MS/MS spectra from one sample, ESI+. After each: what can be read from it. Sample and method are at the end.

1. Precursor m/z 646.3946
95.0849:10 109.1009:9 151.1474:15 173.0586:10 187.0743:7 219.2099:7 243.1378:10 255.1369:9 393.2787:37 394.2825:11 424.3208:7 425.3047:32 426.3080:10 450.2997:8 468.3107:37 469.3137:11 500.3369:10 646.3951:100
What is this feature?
Neutral losses: C6H10O4 to 500.3369. Fragments with one fitting formula: 109.1009 C8H13+, 95.0849 C7H11+. Formula candidates: C36H56NO9+, score 0.19. Retention time: 14.2 min.

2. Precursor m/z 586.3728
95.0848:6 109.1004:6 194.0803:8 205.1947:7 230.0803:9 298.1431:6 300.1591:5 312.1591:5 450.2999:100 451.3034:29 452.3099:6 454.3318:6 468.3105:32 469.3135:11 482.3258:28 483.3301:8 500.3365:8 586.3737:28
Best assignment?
Formula candidates: C34H52NO7+, score 0.34. Retention time: 14.2 min.

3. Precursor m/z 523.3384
392.2946:6 395.2944:14[C27H39O2+] 396.2967:3 419.2907:10 420.2957:3 496.3421:5 523.3391:100[C31H48NaO5+ (precursor)]
Identity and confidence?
Tentatively CCC1(C)CCCC2(C)C1CCC1(C)C2CC(OC(=O)CC(C)O)C2(C)C3=C(CCC12)C(C)OC3=O or a related isomer (C31H48O5, [M+Na]+). This ion alone may not settle the call. Retention time: 14.3 min.

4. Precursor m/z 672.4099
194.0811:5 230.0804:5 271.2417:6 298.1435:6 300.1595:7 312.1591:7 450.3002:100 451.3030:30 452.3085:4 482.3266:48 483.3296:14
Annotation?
Formula candidates: C38H58NO9+, score 0.15. Retention time: 14.3 min.

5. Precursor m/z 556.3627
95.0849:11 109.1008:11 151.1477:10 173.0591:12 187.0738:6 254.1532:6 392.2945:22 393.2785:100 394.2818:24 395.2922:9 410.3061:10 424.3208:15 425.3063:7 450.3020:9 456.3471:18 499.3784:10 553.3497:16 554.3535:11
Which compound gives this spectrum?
Neutral losses: C5H8O4 to 424.3208, C6H10O4 to 410.3061. Fragments with one fitting formula: 109.1008 C8H13+, 95.0849 C7H11+. Retention time: 14.4 min.

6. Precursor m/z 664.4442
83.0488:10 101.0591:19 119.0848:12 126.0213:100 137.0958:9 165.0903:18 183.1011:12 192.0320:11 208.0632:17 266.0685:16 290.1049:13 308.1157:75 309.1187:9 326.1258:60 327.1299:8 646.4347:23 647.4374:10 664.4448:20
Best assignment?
Neutral losses: H2O to 646.4347. Fragments with one fitting formula: 119.0848 C9H11+. Retention time: 14.5 min.

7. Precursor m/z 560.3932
95.0849:5[C7H11+] 136.0750:6[C8H10NO+] 186.0907:5[C12H12NO+] 204.1013:4[C12H14NO2+] 240.1378:6[C16H18NO+] 254.1534:6[C17H20NO+] 257.2256:5[C19H29+] 272.1639:7[C17H22NO2+] 274.1794:5[C17H24NO2+] 286.1794:6[C18H24NO2+] 392.2941:29 393.2966:8 424.3201:100[C28H42NO2+] 425.3233:31 426.3264:5 456.3463:59[C29H46NO3+] 457.3496:18 560.3937:5[C33H54NO6+ (precursor)]
What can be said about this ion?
C33H54NO6+; most likely C33H53NO6 as [M+H]+. No structure assigned. Retention time: 14.5 min.

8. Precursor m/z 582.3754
127.0362:2[C4H8NaO3+] 392.2938:1 414.2742:2 446.3022:6 447.3046:2 450.2990:1[C27H41NNaO3+] 478.3284:21 479.3286:6 480.3275:1 482.3250:1 496.3392:2 582.3759:100[C33H53NNaO6+ (precursor)]
What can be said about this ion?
C33H53NNaO6+; most likely C33H53NO6 as [M+Na]+. No structure assigned. Likely class: Steroids and steroid derivatives. Retention time: 14.5 min.

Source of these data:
Source: Mycale (sponge)
Extract: dichloromethane-methanol (1:1)
Material: frozen sponge tissue
Setting: Solomon Islands
Method: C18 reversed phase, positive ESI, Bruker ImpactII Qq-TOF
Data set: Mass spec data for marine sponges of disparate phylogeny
